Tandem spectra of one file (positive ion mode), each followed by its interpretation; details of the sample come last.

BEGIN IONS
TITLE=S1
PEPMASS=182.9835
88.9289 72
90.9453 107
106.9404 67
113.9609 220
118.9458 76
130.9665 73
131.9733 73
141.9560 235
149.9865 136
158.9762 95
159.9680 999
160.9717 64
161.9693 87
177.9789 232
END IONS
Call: Likely inorganic or metal-containing ion. tR 1.2 min.

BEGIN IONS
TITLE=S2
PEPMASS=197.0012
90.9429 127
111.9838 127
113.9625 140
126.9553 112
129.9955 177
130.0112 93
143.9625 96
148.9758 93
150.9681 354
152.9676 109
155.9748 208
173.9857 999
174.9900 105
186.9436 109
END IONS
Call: Likely inorganic or metal-containing ion. A better scan would help confirm this. tR 1.6 min.

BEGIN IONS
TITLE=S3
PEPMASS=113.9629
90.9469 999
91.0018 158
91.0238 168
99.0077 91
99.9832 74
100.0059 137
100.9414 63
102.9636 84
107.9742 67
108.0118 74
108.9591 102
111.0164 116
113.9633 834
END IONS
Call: Likely inorganic or metal-containing ion. tR 1.8 min.

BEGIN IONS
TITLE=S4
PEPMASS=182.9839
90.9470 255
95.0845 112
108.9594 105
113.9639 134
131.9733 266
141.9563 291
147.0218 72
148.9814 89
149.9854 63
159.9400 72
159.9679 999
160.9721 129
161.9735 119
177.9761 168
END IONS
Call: Likely inorganic or metal-containing ion. A better scan would help confirm this. tR 2.0 min.

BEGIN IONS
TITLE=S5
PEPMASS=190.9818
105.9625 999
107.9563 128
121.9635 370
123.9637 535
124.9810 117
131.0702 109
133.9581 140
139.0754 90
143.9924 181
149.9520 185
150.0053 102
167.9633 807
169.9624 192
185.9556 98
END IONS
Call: Likely inorganic or metal-containing ion. tR 2.1 min.

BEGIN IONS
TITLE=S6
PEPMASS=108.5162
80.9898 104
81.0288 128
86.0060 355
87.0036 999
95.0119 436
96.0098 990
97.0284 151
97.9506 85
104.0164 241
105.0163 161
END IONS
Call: Formula: undetermined. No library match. tR 2.1 min.

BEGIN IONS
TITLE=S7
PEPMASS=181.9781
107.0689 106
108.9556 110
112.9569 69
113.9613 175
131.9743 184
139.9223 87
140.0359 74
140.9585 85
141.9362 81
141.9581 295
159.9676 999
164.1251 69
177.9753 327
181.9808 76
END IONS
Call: Formula: undetermined. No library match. tR 2.2 min.

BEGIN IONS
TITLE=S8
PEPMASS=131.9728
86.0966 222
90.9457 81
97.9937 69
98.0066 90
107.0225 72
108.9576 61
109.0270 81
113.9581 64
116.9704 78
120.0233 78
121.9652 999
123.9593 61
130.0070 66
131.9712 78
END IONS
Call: Likely inorganic or metal-containing ion. A better scan would help confirm this. tR 2.3 min.

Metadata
MS platform: maXis
Method: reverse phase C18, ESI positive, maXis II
Run type: blank
Data set: twin study
Keywords: fecal, NAFLD, twins
